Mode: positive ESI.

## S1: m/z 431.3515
abundant: 431.350 [C28H47O3+ precursor]	151.075 [C9H11O2+]. less abundant: 221.117 [C13H17O3+]	152.078	413.345	177.091 [C11H13O2+]	111.118 [C8H15+]. low abundance: 205.115	217.124 [C14H17O2+]	81.068.
Annotation?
Composition C28H47O3+; not identified further. A better scan would help confirm this. Confidence 0.91. Elutes at 6.6 min.

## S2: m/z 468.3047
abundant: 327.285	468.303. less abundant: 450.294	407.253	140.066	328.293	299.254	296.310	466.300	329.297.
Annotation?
Losses from the precursor: H2O to 450.294, C2H8NO4P to 327.285. Formula: undetermined. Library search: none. Elutes at 6.3 min.

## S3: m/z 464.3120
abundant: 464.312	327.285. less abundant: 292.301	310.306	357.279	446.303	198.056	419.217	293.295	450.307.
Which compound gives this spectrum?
Composition C23H47NO6P+; not identified further. A better scan would help confirm this. Elutes at 6.4 min.

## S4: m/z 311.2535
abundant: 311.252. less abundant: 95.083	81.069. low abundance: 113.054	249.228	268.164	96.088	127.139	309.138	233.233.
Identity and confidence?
Formula: undetermined. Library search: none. Elutes at 6.1 min.

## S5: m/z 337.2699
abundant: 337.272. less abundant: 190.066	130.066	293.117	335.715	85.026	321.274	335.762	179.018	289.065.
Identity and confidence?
Composition C19H38NaO3+; not identified further. This ion alone may not settle the call. Elutes at 6.4 min.

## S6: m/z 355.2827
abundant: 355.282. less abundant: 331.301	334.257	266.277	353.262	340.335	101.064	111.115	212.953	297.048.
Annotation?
Ion formula probably C21H39O4+. A better scan would help confirm this. Elutes at 6.6 min.

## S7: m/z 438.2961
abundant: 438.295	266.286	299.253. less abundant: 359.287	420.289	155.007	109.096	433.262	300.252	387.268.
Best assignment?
Composition C21H45NO6P+; not identified further. A better scan would help confirm this. Elutes at 6.1 min.

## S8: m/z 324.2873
abundant: 264.269 [C18H34N+ (C2H4O2 lost)]. less abundant: 324.284	265.268	306.274	307.284	252.269 [C17H34N+ (C3H4O2 lost)]	282.275	306.172. low abundance: 95.016	79.053 [C6H7+].
Identity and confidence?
Composition C20H38NO2+; not identified further. A better scan would help confirm this. Confidence 0.91. Elutes at 6.2 min.

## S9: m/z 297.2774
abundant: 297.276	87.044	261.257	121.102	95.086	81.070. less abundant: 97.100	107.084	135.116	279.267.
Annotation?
Losses from the precursor: H2O to 279.267, 2 H2O to 261.257. Fragments with one fitting formula: 95.086 C7H11+, 87.044 C4H7O2+, 81.070 C6H9+. Formula: undetermined. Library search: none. Elutes at 6.6 min.

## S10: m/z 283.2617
abundant: 265.250	247.241 [C18H31+ (2 H2O lost)]	85.100 [C6H13+]	153.126 [C10H17O+]	135.116 [C10H15+]	139.110	83.086 [C6H11+]	97.100 [C7H13+]	149.132 [C11H17+]. less abundant: 163.148.
What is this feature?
Composition C18H35O2+; not identified further. Class: Fatty Acyls. Confidence 1.00. Elutes at 6.3 min.

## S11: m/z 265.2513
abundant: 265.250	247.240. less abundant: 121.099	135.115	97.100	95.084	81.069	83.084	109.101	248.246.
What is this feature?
Composition C18H33O+; not identified further. A better scan would help confirm this. Elutes at 6.3 min.

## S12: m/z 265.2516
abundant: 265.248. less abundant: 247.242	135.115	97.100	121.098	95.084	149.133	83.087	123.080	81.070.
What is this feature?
Losses from the precursor: H2O to 247.242. Fragments with one fitting formula: 149.133 C11H17+, 97.100 C7H13+, 81.070 C6H9+. Formula: undetermined. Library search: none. Elutes at 6.3 min.

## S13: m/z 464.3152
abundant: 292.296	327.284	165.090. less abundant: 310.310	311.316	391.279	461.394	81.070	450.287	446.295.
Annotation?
Fragments with one fitting formula: 81.070 C6H9+. Formula: undetermined. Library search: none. Elutes at 6.5 min.

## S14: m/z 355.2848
abundant: 355.283 [C21H39O4+ precursor]	263.237 [C18H31O+ (C3H8O3 lost)]	245.227 [C18H29+]. less abundant: 337.271	135.117 [C10H15+]	81.070 [C6H9+]	90.976	109.104	83.086 [C6H11+]	264.238.
Annotation?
Probably MG 18:2, C21H38O4, as [M+H]+. Confidence 0.88. Elutes at 6.7 min.

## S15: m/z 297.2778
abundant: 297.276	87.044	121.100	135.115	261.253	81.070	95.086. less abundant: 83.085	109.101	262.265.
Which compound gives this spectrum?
Fragments with one fitting formula: 109.101 C8H13+, 95.086 C7H11+, 87.044 C4H7O2+, 83.085 C6H11+, 81.070 C6H9+. Formula: undetermined. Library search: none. Elutes at 6.6 min.

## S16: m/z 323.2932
abundant: 323.293 [C21H39O2+ precursor]	321.237. less abundant: 121.101 [C9H13+]	305.282 [C21H37O+ (H2O lost)]	287.271	95.085 [C7H11+]	109.101 [C8H13+]	97.102 [C7H13+]	133.102 [C10H13+]	81.070 [C6H9+].
Annotation?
Composition C21H39O2+; not identified further. Confidence 0.99. Elutes at 6.5 min.

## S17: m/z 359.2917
abundant: 359.292 [C24H39O2+ precursor]. less abundant: 135.115	149.132 [C11H17+]	323.272 [C24H35+ (2 H2O lost)]	163.148 [C12H19+]	341.280	121.100 [C9H13+]	195.137 [C12H19O2+]	95.085 [C7H11+]	177.161.
What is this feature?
Ion formula probably C24H39O2+. A better scan would help confirm this. Confidence 0.75. Elutes at 6.2 min.

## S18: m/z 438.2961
abundant: 438.295 [C21H45NO6P+ precursor]	266.283 [C18H36N+]. less abundant: 299.258 [C18H35O3+]	284.292	420.284	267.288	285.299	273.176	155.009	359.285.
What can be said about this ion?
Tentatively the lipid LPE O-16:1 (C21H44NO6P, [M+H]+). Confidence 0.56. Elutes at 6.2 min.

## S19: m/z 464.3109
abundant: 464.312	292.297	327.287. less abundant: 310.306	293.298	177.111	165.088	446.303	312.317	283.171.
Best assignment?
Composition C23H47NO6P+; not identified further. A better scan would help confirm this. Elutes at 6.4 min.

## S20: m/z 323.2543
abundant: 323.254 [C18H36NaO3+ precursor]. less abundant: 283.261 [C18H35O2+ (HNaO lost)]	265.251	247.242 [C18H31+ (H5NaO3 lost)]. low abundance: 135.116	185.152	139.111	85.101 [C6H13+]	284.263	121.100 [C9H13+].
Annotation?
Ion formula probably C18H36NaO3+. Confidence 0.85. Elutes at 6.3 min.

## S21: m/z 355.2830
abundant: 263.236 [C18H31O+ (C3H8O3 lost)]	355.282 [C21H39O4+ precursor]	95.085 [C7H11+]	109.101 [C8H13+]	245.225 [C18H29+]	337.272 [C21H37O3+ (H2O lost)]	123.116 [C9H15+]. less abundant: 81.071 [C6H9+]	133.100 [C10H13+]	264.241.
Identity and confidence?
C21H39O4+; most likely C21H38O4 as [M+H]+. No structure assigned. Confidence 0.94. Elutes at 6.7 min.

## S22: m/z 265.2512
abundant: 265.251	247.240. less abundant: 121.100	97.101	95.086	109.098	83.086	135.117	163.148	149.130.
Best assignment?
Composition C18H33O+; not identified further. A better scan would help confirm this. Elutes at 6.3 min.

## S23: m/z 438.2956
abundant: 438.296 [C21H45NO6P+ precursor]	266.282 [C18H36N+]. less abundant: 299.262	267.289	284.293 [C18H38NO+]	364.258 [C18H39NO4P+ (C3H6O2 lost)]	421.290	198.055	420.289 [C21H43NO5P+ (H2O lost)]. low abundance: 285.292.
Best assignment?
Tentatively the lipid LPE O-16:1 (C21H44NO6P, [M+H]+). A better scan would help confirm this. Confidence 0.59. Elutes at 6.2 min.

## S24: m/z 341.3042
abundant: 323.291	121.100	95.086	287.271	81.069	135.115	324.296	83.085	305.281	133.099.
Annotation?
Ion formula probably C21H41O3+. This ion alone may not settle the call. Elutes at 6.5 min.

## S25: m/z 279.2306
abundant: 279.232 [C18H31O2+ precursor]	123.116 [C9H15+]	95.084 [C7H11+]	81.069 [C6H9+]. less abundant: 109.103	137.130	107.084 [C8H11+]	83.084	82.075	261.219.
What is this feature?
Ion formula probably C18H31O2+. Confidence 0.84. Elutes at 6.8 min.

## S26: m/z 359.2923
abundant: 359.292 [C24H39O2+ precursor]. less abundant: 149.132 [C11H17+]	163.146	195.137 [C12H19O2+]	135.115	121.100 [C9H13+]	249.182	341.281	323.272 [C24H35+ (2 H2O lost)]	177.163 [C13H21+].
Annotation?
[M+H-H2O]+ of C24H40O3; best candidate, uncertain: Lithocholic acid, CC(CCC(=O)O)C1CCC2C3CCC4CC(O)CCC4(C)C3CCC12C. Class: Steroids and steroid derivatives. Confidence 0.52. Elutes at 6.1 min.
Possible structures for C24H40O3 [M+H-H2O]+ (probability): Lithocholic acid, CC(CCC(=O)O)C1CCC2C3CCC4CC(O)CCC4(C)C3CCC12C: 0.52 | CC(CCC(=O)O)C1CCC2C3CCC4(O)CCCCC4(C)C3CCC12C: 0.04 | CC(CCC(=O)O)C1CCC2C3CCC4CCCC(O)C4(C)C3CCC12C: 0.04 | not listed: 0.40

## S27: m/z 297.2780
abundant: 297.277 [C19H37O2+ precursor]	261.256 [C19H33+ (2 H2O lost)]	135.117 [C10H15+]	109.103 [C8H13+]	279.268 [C19H35O+ (H2O lost)]	95.086 [C7H11+]	121.101 [C9H13+]	81.068	87.044 [C4H7O2+]. less abundant: 101.060 [C5H9O2+].
Annotation?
C19H37O2+; most likely C19H36O2 as [M+H]+. No structure assigned. Confidence 0.78. Elutes at 6.6 min.

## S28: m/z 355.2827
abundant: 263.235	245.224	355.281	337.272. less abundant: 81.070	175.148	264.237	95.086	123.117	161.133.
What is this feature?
Losses from the precursor: H2O to 337.272. Fragments with one fitting formula: 123.117 C9H15+, 95.086 C7H11+, 81.070 C6H9+. Ranked ion formulas (unconfirmed): C19H40NaO4+ 0.16. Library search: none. Elutes at 6.7 min.

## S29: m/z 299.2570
abundant: 299.257 [C18H35O3+ precursor]. less abundant: 141.126	281.246 [C18H33O2+ (H2O lost)]	253.251 [C17H33O+ (CH2O2 lost)]	263.236 [C18H31O+ (2 H2O lost)]	97.101 [C7H13+]	111.116 [C8H15+]	123.116 [C9H15+]	245.225 [C18H29+ (3 H2O lost)]	83.085 [C6H11+].
What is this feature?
C18H35O3+; most likely C18H34O3 as [M+H]+. No structure assigned. Class: Fatty Acyls. Confidence 0.88. Elutes at 6.5 min.
Possible structures for C18H34O3 [M+H]+ (probability): 10-Oxooctadecanoic acid, CCCCCCCCC(=O)CCCCCCCCC(=O)O: 0.26 | FA 18:1+1O, CCCCCCCCC1OC1CCCCCCCC(=O)O: 0.05 | not listed: 0.69

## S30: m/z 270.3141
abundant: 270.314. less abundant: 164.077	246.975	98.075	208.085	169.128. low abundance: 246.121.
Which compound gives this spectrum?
Ion formula probably C18H40N+. A better scan would help confirm this. Elutes at 6.6 min.

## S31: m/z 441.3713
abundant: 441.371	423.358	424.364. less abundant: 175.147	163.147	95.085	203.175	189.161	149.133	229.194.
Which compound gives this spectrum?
Composition C30H49O2+; not identified further. Elutes at 6.5 min.

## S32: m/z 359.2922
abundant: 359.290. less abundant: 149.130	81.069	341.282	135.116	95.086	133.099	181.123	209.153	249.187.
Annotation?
Losses from the precursor: H2O to 341.282. Fragments with one fitting formula: 95.086 C7H11+. Formula: undetermined. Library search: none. Elutes at 6.2 min.

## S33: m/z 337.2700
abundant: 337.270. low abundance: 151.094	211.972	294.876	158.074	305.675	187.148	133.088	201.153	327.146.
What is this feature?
Composition C19H38NaO3+; not identified further. This ion alone may not settle the call. Elutes at 6.4 min.

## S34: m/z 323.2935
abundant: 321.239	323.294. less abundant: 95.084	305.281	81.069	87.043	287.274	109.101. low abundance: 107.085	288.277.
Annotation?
Composition C21H39O2+; not identified further. A better scan would help confirm this. Much of the strong signal is not assigned to this ion. Elutes at 6.5 min.

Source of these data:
Sample origin: Homo sapiens
Acquired on: impact
Preparation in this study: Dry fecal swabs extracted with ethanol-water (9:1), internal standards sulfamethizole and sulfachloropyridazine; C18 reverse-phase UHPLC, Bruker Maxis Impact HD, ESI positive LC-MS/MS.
Material: feces
Method: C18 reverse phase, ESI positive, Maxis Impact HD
Extract: ethanol-water (9:1)
Time: day 18
Clinical group: healthy
Project: Malawi Legume Study
Tags: Stool, metabolomics
